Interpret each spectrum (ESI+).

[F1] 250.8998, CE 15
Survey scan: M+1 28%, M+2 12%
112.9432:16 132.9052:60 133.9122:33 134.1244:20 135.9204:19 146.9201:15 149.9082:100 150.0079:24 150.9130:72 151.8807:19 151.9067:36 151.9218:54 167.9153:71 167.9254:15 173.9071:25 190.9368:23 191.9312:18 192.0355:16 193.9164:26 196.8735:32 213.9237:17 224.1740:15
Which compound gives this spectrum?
Likely inorganic or metal-containing ion. This scan alone may not settle the call. Confidence 0.78. Eluted at 0.2 min.

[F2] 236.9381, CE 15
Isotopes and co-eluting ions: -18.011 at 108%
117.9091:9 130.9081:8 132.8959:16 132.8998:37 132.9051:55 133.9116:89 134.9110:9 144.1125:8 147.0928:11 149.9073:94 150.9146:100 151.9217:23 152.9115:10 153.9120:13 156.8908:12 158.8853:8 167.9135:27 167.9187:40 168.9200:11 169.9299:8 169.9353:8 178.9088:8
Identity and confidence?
Likely inorganic or metal-containing ion. This scan alone may not settle the call. Confidence 0.78. Eluted at 0.2 min.

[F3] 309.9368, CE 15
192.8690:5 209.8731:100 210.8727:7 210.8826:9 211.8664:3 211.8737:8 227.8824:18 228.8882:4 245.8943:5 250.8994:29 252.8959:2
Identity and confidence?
Likely inorganic or metal-containing ion. Confidence 0.80. Eluted at 0.3 min.

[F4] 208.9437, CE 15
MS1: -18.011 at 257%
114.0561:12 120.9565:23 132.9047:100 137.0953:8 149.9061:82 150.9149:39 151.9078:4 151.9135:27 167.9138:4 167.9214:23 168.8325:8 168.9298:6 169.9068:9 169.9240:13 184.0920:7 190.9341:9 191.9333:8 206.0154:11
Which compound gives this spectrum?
Likely inorganic or metal-containing ion. Confidence 0.80. Eluted at 0.4 min.

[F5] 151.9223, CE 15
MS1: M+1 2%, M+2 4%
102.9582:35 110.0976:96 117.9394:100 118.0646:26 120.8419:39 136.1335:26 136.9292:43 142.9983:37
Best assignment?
Likely inorganic or metal-containing ion. This scan alone may not settle the call. Confidence 0.71. Eluted at 0.5 min.

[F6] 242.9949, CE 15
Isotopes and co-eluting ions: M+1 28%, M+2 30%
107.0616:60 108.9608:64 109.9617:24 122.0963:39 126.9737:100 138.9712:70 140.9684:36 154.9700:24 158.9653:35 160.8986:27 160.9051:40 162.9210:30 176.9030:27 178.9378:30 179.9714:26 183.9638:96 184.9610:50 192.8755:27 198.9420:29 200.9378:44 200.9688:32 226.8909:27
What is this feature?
Likely inorganic or metal-containing ion. This scan alone may not settle the call. Confidence 0.78. Eluted at 0.6 min.

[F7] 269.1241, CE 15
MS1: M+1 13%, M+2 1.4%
110.0712:100[C5H8N3+] 112.0874:7[C5H10N3+] 116.0710:8[C5H10NO2+] 119.0351:10 121.0382:10 122.0230:72[C6H4NO2+] 122.0697:9 123.0561:12[C6H7N2O+] 136.0628:9 137.0582:8 139.0304:10 139.0510:22[C6H7N2O2+] 141.0669:15[C6H9N2O2+] 154.9548:7 156.0771:36[C6H10N3O2+] 158.0611:7[C10H8NO+] 164.0838:16 164.1451:8 180.0166:9 207.0366:8 238.0924:8 250.1179:8
Which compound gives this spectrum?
Ion C11H17N4O4+, likely [M+H]+ of C11H16N4O4; structure open. This scan alone may not settle the call. Confidence 0.87. Eluted at 0.8 min.
Structure candidates for C11H16N4O4 [M+H]+, most likely first: N-Acetyl-L-carnosine, CC(=O)NCCC(=O)NC(Cc1cnc[nH]1)C(=O)O 31%; Histidylhydroxyproline, NC(Cc1c[nH]cn1)C(=O)N1CC(O)CC1C(=O)O 5%; Hydroxyprolyl-Histidine, O=C(O)C(Cc1cnc[nH]1)NC(=O)C1CC(O)CN1 3%; something else 61%

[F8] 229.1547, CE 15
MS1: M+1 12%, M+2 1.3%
107.0505:2 114.0902:6[C6H12NO+] 115.0566:2 116.0699:3[C5H10NO2+] 124.0782:2 127.0531:2 132.0819:3[C9H10N+] 135.0667:2 137.1056:3 141.0407:2 142.0865:66[C7H12NO2+] 143.0900:6 147.1235:2 150.0912:3[C9H12NO+] 156.0819:2 166.0632:2 167.0717:4 168.0773:2 170.0580:2 188.1034:2 201.9674:2 229.1542:100[C11H21N2O3+ (precursor)]
Which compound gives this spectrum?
[M]+ of C11H21N2O3; best candidate, uncertain: Tmap, CC(C(=O)N1CCCC1C(=O)[O-])[N+](C)(C)C. This scan alone may not settle the call. Confidence 0.63. Eluted at 0.9 min.
Structure candidates for C11H20N2O3 [M]+, most likely first: Tmap, CC(C(=O)N1CCCC1C(=O)[O-])[N+](C)(C)C 63%; something else 37%

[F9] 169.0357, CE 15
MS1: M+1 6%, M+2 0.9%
100.0775:6 109.0269:10 109.0758:16 110.0585:9 113.0477:5 114.0587:7 115.0550:5 123.0578:12 124.0156:32[C4H2N3O2+] 124.0555:4 124.0821:10 124.0907:8 125.0699:13 126.0278:17 126.1035:7 135.0581:17 141.0416:100[C4H5N4O2+] 143.0741:6 151.0255:11[C5H3N4O2+] 152.0090:54 167.0681:6 169.0368:76[C5H5N4O3+ (precursor)]
Annotation?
[M+H]+ of C5H4N4O3; best candidate, uncertain: Uric acid, O=c1[nH]c(=O)c2[nH]c(O)nc2[nH]1. Confidence 0.61. Eluted at 0.9 min.
Structure candidates for C5H4N4O3 [M+H]+, most likely first: Uric acid, O=c1[nH]c(=O)c2[nH]c(O)nc2[nH]1 61%; something else 39%

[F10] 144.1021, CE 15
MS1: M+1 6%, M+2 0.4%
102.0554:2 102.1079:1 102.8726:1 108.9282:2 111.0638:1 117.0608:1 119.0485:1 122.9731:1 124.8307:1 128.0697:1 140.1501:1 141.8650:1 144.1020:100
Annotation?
Ion formula probably C7H14NO2+. Eluted at 1.0 min.

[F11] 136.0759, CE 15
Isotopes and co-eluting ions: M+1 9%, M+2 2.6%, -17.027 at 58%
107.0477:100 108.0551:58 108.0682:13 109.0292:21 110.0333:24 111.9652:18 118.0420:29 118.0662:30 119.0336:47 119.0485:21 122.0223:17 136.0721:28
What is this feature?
Composition C8H10NO+; not identified further. This scan alone may not settle the call. Eluted at 1.1 min.

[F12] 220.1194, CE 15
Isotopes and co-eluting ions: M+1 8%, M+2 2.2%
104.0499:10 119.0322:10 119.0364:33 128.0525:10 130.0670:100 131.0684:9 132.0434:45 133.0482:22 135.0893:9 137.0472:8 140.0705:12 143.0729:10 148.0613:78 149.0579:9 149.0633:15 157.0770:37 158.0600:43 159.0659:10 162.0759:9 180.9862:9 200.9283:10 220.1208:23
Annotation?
Composition C10H14N5O+; not identified further. This scan alone may not settle the call. Eluted at 1.2 min.

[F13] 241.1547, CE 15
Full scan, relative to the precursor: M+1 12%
103.0057:1 110.0341:1 114.9482:1 124.0748:1[C7H10NO+] 125.0680:1 125.0722:1[C6H9N2O+] 128.1071:5[C7H14NO+] 129.9514:1 137.0285:1 143.9753:1 144.1022:1[C7H14NO2+] 152.1099:2 168.0977:1 168.1019:3[C9H14NO2+] 181.0930:1 196.0968:16[C10H14NO3+] 197.0986:2 197.1647:2[C11H21N2O+] 198.1047:1 213.1600:1[C11H21N2O2+] 227.0094:1 241.1543:100[C12H21N2O3+ (precursor)]
Annotation?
Ion formula probably C12H21N2O3+. Confidence 0.60. Eluted at 1.2 min.

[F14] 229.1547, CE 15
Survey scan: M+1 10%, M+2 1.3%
114.0553:5[C5H8NO2+] 114.0898:2 126.0911:2 142.0868:80[C7H12NO2+] 143.0905:9 229.1548:100[C11H21N2O3+ (precursor)]
Which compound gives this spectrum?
[M]+ of C11H21N2O3; best candidate, uncertain: Tmap, CC(C(=O)N1CCCC1C(=O)[O-])[N+](C)(C)C. Confidence 0.68. Eluted at 1.4 min.
Structure candidates, most likely first: Tmap, CC(C(=O)N1CCCC1C(=O)[O-])[N+](C)(C)C as [M]+ 68%; C[N+](C)(C)CCC(=O)N1CCCC1C(=O)O as [M]+ (in silico) 3%; something else 29%

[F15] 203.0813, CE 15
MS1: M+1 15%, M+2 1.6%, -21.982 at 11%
103.0534:17[C8H7+] 107.0743:5 109.0635:4 116.0487:3 123.0690:6 123.1176:4 128.0725:5 130.0650:100[C9H8N+] 131.0698:7 138.0565:10[C7H8NO2+] 142.0551:5 143.0622:3 151.0760:3 157.0756:43[C10H9N2+] 158.0563:3 162.0558:6[C9H8NO2+] 164.0471:5 167.0136:4 185.0731:3 186.0257:3 189.0459:4 198.9813:5
Annotation?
Ion C11H11N2O2+, likely [M+H]+ of C11H10N2O2; structure open. Confidence 0.85. Eluted at 1.4 min.
Structure candidates for C11H10N2O2 [M+H]+, most likely first: Imino-tryptophan, N=C(Cc1c[nH]c2ccccc12)C(=O)O 9%; 2-(1H-1,4-benzodiazepin-3-yl)acetic acid, O=C(O)CC1=CNc2ccccc2C=N1 3%; something else 88%

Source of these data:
Acquired on: Waters SYNAPT G2-S
